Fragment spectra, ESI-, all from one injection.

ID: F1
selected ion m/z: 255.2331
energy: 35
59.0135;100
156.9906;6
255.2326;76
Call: Ion C16H31O2-, likely [M-H]- of C16H32O2; structure open. A better scan would help confirm this. RT = 12.1 min.
Peak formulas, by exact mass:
- 255.2326 precursor
- 59.0135 C2H3O2-
Possible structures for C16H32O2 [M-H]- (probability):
- 0.11 Tetradecyl acetate, CCCCCCCCCCCCCCOC(C)=O
- 0.03 tetradecan-2-yl acetate, CCCCCCCCCCCCC(C)OC(C)=O
- 0.86 none of these

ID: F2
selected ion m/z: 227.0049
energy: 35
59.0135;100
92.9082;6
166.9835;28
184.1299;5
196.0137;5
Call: Losses from the precursor: C2H4O2 to 166.9835. Tentative formulas, best first: C6H11O5S2- (score 0.51, explains 69%). If right, neutral C6H12O5S2, [M-H]-. Under C6H11O5S2-: peaks explained: 166.9835 C4H7O3S2-, 59.0135 C2H3O2-. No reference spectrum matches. RT = 12.1 min

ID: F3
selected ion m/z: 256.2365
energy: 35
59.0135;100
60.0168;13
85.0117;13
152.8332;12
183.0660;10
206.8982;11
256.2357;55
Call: The ion is C16H31O2-. What was isolated is the M+1 isotope of that ion. RT = 12.1 min

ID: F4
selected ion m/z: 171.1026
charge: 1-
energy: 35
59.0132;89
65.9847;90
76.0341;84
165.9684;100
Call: The ion is C9H15O3-. Much of the strong signal is not assigned to this ion. RT = 12.1 min

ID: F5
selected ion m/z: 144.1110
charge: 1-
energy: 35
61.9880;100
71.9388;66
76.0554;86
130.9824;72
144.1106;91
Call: Tentative composition C8H15O2-. What was isolated is the M+1 isotope of that ion. RT = 12.1 min

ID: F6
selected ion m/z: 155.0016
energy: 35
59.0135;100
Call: Tentative composition C3H7O5S-. The call may need more than this one scan. RT = 12.1 min.
Peak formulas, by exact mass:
- 59.0135 C2H3O2- (CH4O3S lost)
Possible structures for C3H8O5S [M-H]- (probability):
- 0.45 LLQ, O=S(=O)(O)CC(O)CO
- 0.03 2,2-dihydroxypropane-1-sulfonic acid, CC(O)(O)CS(=O)(=O)O
- 0.52 none of these

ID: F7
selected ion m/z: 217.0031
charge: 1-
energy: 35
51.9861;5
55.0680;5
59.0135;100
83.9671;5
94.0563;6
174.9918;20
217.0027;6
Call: Losses from the precursor: C2H2O to 174.9918. No formula scored well. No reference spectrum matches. RT = 12.1 min

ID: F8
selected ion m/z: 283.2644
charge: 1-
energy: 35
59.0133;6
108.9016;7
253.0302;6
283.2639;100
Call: Tentative composition C18H35O2-. RT = 12.1 min

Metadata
Species: Vibrio cholerae
Acquired on: Thermo Fusion Orbitrap
Study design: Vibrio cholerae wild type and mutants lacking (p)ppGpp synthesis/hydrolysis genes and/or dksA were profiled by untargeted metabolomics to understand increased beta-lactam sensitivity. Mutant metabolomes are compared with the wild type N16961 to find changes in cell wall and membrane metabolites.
Sample: material: bacterial cells; method: hilic neg; strain: N16961 background
Study: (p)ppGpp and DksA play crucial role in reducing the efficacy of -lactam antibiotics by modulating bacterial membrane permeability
